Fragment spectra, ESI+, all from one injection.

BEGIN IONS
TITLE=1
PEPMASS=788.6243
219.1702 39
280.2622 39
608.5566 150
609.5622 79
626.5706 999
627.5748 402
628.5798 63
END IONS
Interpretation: Precursor loses C6H10O5 to 626.5706, C6H12O6 to 608.5566. No formula scored well. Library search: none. Observed at 925 s.

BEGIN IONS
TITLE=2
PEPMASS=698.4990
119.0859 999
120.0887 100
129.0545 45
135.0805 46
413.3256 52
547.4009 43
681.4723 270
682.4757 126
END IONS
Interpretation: Likely formula C42H64O7 ([M+NH4]+, ion C42H68NO7+). Confidence 0.72. Observed at 986 s.
Chance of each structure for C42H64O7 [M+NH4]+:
- CCCCCCCCCCCCCCCCCC(=O)OCC(O)C1OC(c2ccc(C)c(C)c2)OC2COC(c3ccc(C)c(C)c3)OC21 (17%)
- none of these (83%)
Annotated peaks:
- 119.0859: C9H11+
- 129.0545: C6H9O3+
- 135.0805: C9H11O+
- 413.3256: C24H45O5+
- 547.4009: C33H55O6+
- 681.4723: C42H65O7+ loss of NH3

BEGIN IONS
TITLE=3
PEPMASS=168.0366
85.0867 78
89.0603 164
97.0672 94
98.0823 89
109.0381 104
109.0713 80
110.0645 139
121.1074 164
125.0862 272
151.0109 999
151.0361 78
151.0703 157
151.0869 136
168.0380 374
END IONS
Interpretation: Precursor loses NH3 to 151.0109. No formula scored well. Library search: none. Observed at 911 s.

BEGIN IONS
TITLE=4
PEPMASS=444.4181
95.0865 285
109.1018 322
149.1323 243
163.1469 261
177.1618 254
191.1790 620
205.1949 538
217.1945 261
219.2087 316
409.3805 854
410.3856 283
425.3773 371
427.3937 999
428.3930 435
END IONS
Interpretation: Ion formula C30H54NO+; adduct and structure open. This scan alone may not settle the call. Confidence 0.97. Observed at 995 s.
Annotated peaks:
- 95.0865: C7H11+
- 109.1018: C8H13+
- 149.1323: C11H17+
- 163.1469: C12H19+
- 177.1618: C13H21+
- 191.1790: C14H23+
- 205.1949: C15H25+
- 217.1945: C16H25+
- 219.2087: C16H27+
- 409.3805: C30H49+ loss of H2O + NH3
- 427.3937: C30H51O+ loss of NH3
- 428.3930: C29H50NO+ loss of CH4

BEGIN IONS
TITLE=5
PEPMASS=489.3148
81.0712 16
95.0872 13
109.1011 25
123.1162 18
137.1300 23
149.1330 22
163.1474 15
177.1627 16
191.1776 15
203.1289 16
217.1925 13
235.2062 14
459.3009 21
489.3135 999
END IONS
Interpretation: Precursor loses CH2O to 459.3009. Fragments with one fitting formula: 149.1330 C11H17+, 95.0872 C7H11+, 81.0712 C6H9+. No formula scored well. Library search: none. Observed at 928 s.

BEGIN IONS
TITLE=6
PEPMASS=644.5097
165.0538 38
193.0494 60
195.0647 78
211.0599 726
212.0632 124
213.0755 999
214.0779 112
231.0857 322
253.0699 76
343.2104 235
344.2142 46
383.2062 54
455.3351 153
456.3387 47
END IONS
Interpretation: Best ion formula, uncertain: C36H70NO8+. Confidence 0.63. Observed at 989 s.
Annotated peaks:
- 193.0494: C10H9O4+
- 195.0647: C10H11O4+
- 211.0599: C10H11O5+
- 213.0755: C10H13O5+
- 231.0857: C10H15O6+
- 253.0699: C12H13O6+
- 343.2104: C18H31O6+
- 455.3351: C26H47O6+

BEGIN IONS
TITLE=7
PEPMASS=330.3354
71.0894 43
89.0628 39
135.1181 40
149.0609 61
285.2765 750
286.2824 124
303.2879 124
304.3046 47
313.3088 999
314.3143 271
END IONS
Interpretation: A weak lead: FA 18:0 ethyl ester, C20H40O2, [M+NH4]+. Confidence 0.52. Observed at 935 s.
Annotated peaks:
- 135.1181: C10H15+
- 285.2765: C18H37O2+ loss of C2H7N
- 313.3088: C20H41O2+ loss of NH3

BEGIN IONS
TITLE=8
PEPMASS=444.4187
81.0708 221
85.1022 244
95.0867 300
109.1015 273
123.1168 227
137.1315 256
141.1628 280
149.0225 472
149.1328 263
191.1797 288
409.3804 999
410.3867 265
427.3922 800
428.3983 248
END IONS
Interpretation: Likely formula C30H50O ([M+NH4]+, ion C30H54NO+). This scan alone may not settle the call. Confidence 0.72. Observed at 919 s.
Annotated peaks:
- 81.0708: C6H9+
- 85.1022: C6H13+
- 95.0867: C7H11+
- 109.1015: C8H13+
- 123.1168: C9H15+
- 137.1315: C10H17+
- 141.1628: C10H21+
- 149.1328: C11H17+
- 191.1797: C14H23+
- 409.3804: C30H49+ loss of H2O + NH3
- 427.3922: C30H51O+ loss of NH3

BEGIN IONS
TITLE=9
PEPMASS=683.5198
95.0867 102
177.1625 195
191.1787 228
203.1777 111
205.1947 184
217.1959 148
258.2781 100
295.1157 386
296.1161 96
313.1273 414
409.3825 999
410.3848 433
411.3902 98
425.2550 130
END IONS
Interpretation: Best ion formula, uncertain: C38H71N2O8+. This ion alone may not settle the call. Confidence 0.77. Observed at 976 s.
Annotated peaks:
- 95.0867: C7H11+
- 177.1625: C13H21+
- 191.1787: C14H23+
- 203.1777: C15H23+
- 205.1947: C15H25+
- 217.1959: C16H25+
- 258.2781: C16H36NO+
- 313.1273: C15H21O7+
- 409.3825: C25H49N2O2+
- 425.2550: C23H37O7+

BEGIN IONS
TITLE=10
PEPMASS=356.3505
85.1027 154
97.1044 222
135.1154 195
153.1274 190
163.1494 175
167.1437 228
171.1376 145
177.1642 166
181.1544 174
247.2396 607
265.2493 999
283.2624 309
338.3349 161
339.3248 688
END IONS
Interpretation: Ion formula C22H46NO2+; adduct and structure open. Observed at 947 s.

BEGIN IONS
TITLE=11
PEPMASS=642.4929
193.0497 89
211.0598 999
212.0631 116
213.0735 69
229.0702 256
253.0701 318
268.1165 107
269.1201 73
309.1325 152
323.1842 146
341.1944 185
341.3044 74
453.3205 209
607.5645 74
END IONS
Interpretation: Likely formula C36H64O8 ([M+NH4]+, ion C36H68NO8+). Confidence 0.88. Observed at 994 s.
Annotated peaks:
- 193.0497: C10H9O4+
- 211.0598: C10H11O5+
- 213.0735: C10H13O5+
- 229.0702: C10H13O6+
- 253.0701: C12H13O6+
- 268.1165: C13H18NO5+
- 309.1325: C16H21O6+
- 323.1842: C18H27O5+
- 341.1944: C18H29O6+
- 341.3044: C21H41O3+
- 453.3205: C26H45O6+

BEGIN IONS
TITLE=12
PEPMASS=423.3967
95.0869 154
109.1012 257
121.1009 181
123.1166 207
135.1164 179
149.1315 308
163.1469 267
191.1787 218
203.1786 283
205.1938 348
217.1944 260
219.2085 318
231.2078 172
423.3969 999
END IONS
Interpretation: Best ion formula, uncertain: C31H51+. Confidence 0.81. Observed at 913 s.
Annotated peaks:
- 95.0869: C7H11+
- 109.1012: C8H13+
- 121.1009: C9H13+
- 123.1166: C9H15+
- 135.1164: C10H15+
- 149.1315: C11H17+
- 163.1469: C12H19+
- 191.1787: C14H23+
- 203.1786: C15H23+
- 205.1938: C15H25+
- 217.1944: C16H25+
- 219.2085: C16H27+
- 231.2078: C17H27+
- 423.3969: C31H51+ precursor

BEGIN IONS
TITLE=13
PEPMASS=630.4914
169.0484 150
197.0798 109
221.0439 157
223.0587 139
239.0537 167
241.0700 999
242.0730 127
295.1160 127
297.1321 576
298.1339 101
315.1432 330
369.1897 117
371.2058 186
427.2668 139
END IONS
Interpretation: Best ion formula, uncertain: C35H68NO8+. Confidence 0.56. Observed at 957 s.
Annotated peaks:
- 169.0484: C8H9O4+
- 197.0798: C10H13O4+
- 221.0439: C11H9O5+
- 223.0587: C11H11O5+
- 239.0537: C11H11O6+
- 241.0700: C11H13O6+
- 295.1160: C15H19O6+
- 297.1321: C15H21O6+
- 315.1432: C15H23O7+

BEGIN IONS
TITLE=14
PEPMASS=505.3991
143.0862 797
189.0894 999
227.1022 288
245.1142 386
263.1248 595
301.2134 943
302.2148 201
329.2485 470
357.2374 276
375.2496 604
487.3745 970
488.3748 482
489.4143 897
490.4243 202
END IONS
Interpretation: Ion formula C33H54NaO2+; adduct and structure open. This ion alone may not settle the call. Observed at 925 s.

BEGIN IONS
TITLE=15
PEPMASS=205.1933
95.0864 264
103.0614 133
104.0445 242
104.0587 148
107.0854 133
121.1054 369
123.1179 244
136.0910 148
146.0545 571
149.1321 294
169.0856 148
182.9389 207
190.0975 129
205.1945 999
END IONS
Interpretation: Precursor loses C4H8 to 149.1321. No formula scored well. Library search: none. Observed at 930 s.

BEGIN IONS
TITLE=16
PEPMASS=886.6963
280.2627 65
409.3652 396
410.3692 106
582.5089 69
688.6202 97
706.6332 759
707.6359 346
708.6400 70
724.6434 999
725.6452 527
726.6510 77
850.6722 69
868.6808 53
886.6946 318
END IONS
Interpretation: A weak lead: HexCer 44:2;O5, C50H95NO11, [M+H]+. This scan alone may not settle the call. Confidence 0.58. Observed at 929 s.
Annotated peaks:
- 280.2627: C18H34NO+
- 409.3652: C26H49O3+
- 582.5089: C35H68NO5+
- 688.6202: C44H82NO4+
- 706.6332: C44H84NO5+
- 724.6434: C44H86NO6+
- 725.6452: C48H85O4+
- 850.6722: C50H92NO9+ loss of 2 H2O
- 868.6808: C50H94NO10+ loss of H2O
- 886.6946: C50H96NO11+ precursor

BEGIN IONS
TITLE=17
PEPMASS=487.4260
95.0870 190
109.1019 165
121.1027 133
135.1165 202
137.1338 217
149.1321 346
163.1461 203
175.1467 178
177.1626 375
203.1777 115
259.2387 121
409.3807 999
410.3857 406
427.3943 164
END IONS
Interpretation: Precursor loses C6H6 to 409.3807. Candidate ion formulas, none certain: C31H55N2O2+ (score 0.57, explains 96%). Top candidate: [M+H]+ of C31H54N2O2. Assuming C31H55N2O2+: assigned ions: 427.3943 C30H51O+, 203.1777 C15H23+, 177.1626 C13H21+, 175.1467 C13H19+, 163.1461 C12H19+, 149.1321 C11H17+, 137.1338 C10H17+, 135.1165 C10H15+, 121.1027 C9H13+, 109.1019 C8H13+, 95.0870 C7H11+. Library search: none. Observed at 946 s.

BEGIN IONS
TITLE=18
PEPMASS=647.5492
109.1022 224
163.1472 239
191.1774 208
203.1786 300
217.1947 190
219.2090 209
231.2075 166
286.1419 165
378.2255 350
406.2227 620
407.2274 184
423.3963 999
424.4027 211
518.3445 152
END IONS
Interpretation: Fragments with one fitting formula: 109.1022 C8H13+. No formula scored well. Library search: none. Observed at 939 s.

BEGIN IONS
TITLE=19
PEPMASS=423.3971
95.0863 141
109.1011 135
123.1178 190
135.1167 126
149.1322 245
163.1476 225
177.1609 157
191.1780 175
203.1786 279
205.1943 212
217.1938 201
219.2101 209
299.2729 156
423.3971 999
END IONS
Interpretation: Best ion formula, uncertain: C31H51+. Confidence 0.81. Observed at 937 s.
Annotated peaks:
- 95.0863: C7H11+
- 109.1011: C8H13+
- 123.1178: C9H15+
- 135.1167: C10H15+
- 149.1322: C11H17+
- 163.1476: C12H19+
- 191.1780: C14H23+
- 203.1786: C15H23+
- 205.1943: C15H25+
- 217.1938: C16H25+
- 219.2101: C16H27+
- 299.2729: C22H35+
- 423.3971: C31H51+ precursor

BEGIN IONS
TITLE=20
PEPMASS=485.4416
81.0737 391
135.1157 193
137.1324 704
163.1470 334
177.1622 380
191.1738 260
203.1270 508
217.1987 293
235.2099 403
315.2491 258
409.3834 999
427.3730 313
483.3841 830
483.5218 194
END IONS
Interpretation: Best ion formula, uncertain: C32H57N2O+. This ion alone may not settle the call. Confidence 0.63. Observed at 931 s.
Annotated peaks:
- 135.1157: C10H15+
- 137.1324: C10H17+
- 163.1470: C12H19+
- 177.1622: C13H21+
- 409.3834: C30H49+ loss of C2H8N2O

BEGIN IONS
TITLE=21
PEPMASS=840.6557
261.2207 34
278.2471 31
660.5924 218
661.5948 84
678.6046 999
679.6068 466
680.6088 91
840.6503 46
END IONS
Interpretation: Likely the lipid HexCer 42:3;O4 (C48H89NO10, [M+H]+). Confidence 0.81. Observed at 973 s.
Annotated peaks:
- 660.5924: C42H78NO4+
- 678.6046: C42H80NO5+
- 840.6503: C48H90NO10+ precursor

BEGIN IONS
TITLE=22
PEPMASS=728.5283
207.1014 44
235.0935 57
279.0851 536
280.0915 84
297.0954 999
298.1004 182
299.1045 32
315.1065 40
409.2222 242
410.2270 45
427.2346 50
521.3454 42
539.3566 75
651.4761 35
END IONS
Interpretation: Candidate ion formulas, none certain: C40H75NO8P+ (score 0.11, explains 97%). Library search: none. Observed at 886 s.

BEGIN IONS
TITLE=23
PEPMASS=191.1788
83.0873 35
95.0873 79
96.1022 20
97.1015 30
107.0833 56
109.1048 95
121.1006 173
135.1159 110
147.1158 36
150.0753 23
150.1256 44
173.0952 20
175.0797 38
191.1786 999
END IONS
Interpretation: Ion formula C14H23+; adduct and structure open. Observed at 981 s.

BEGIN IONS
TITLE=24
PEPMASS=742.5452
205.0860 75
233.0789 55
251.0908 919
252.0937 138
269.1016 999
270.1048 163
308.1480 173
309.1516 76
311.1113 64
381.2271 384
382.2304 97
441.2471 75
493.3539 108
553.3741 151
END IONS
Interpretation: Best ion formula, uncertain: C41H77NO8P+. This scan alone may not settle the call. Observed at 985 s.

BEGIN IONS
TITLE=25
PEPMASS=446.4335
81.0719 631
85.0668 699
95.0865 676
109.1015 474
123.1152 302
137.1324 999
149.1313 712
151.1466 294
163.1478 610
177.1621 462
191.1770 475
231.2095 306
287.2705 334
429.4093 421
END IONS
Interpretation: Likely formula C30H52O ([M+NH4]+, ion C30H56NO+). Confidence 0.81. Observed at 954 s.
Annotated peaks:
- 95.0865: C7H11+
- 109.1015: C8H13+
- 123.1152: C9H15+
- 137.1324: C10H17+
- 149.1313: C11H17+
- 151.1466: C11H19+
- 163.1478: C12H19+
- 177.1621: C13H21+
- 191.1770: C14H23+
- 231.2095: C17H27+
- 287.2705: C21H35+
- 429.4093: C30H53O+ loss of NH3

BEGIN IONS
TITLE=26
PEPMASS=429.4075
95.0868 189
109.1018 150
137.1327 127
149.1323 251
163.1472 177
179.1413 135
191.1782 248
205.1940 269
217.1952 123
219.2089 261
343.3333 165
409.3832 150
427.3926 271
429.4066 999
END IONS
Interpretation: Likely formula C30H52O ([M+H]+, ion C30H53O+). Confidence 0.94. Observed at 968 s.
Chance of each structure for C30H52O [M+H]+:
- Diplopterol, CC(C)(O)C1CCC2(C)C1CCC1(C)C2CCC2C3(C)CCCC(C)(C)C3CCC21C (5%)
- Epifriedelanol, CC1C(O)CCC2C1(C)CCC1C2(C)CCC2(C)C3CC(C)(C)CCC3(C)CCC12C (5%)
- CC1CCC2(C)CCC3(C)C(CCC4C5(C)C(O)CCC(C)(C)C5CCC43C)C2C1C (4%)
- moretan-29-ol, CC(CO)C1CCC2(C)C1CCC1(C)C2CCC2C3(C)CCCC(C)(C)C3CCC21C (4%)
- Tetrahymanol, CC1(C)CCCC2(C)C1CCC1(C)C2CCC2C3(C)CCC(O)C(C)(C)C3CCC21C (3%)
- none of these (79%)
Annotated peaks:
- 95.0868: C7H11+
- 109.1018: C8H13+
- 137.1327: C10H17+
- 149.1323: C11H17+
- 163.1472: C12H19+
- 179.1413: C12H19O+
- 191.1782: C14H23+
- 205.1940: C15H25+
- 217.1952: C16H25+
- 219.2089: C16H27+
- 343.3333: C25H43+ loss of C5H10O
- 429.4066: C30H53O+ precursor

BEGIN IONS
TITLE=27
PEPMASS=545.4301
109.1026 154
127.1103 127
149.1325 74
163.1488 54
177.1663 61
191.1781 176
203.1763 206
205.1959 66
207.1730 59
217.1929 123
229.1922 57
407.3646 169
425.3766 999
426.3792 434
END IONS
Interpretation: Fragments with one fitting formula: 163.1488 C12H19+, 109.1026 C8H13+. Candidate ion formulas, none certain: C33H57N2O4+ (score 0.30, explains 93%). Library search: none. Observed at 902 s.

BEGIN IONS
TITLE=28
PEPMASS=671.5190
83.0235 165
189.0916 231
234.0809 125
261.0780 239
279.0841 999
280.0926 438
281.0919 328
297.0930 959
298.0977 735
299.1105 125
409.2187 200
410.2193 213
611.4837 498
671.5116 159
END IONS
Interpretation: Best ion formula, uncertain: C37H71N2O8+. This ion alone may not settle the call. Confidence 0.84. Observed at 954 s.
Annotated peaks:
- 83.0235: C3H3N2O+
- 189.0916: C12H13O2+
- 299.1105: C14H19O7+
- 611.4837: C36H67O7+ loss of CH4N2O
- 671.5116: C37H71N2O8+ precursor

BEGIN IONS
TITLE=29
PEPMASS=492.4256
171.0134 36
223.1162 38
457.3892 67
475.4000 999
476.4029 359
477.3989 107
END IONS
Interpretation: Precursor loses NH3 to 475.4000. Candidate ion formulas, none certain: C27H58NO6+ (score 0.85, explains 72%). Assuming C27H58NO6+: fragments: 475.4000 C27H55O6+, 457.3892 C27H53O5+. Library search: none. Observed at 988 s.

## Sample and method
Source: Euphorbia segetalis
Mass spectrometer: Maxis II q-TOF
Preparation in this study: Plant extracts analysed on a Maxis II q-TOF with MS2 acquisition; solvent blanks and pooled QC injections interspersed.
Sample metadata: material: stem
Title: Various plant parts
Accession: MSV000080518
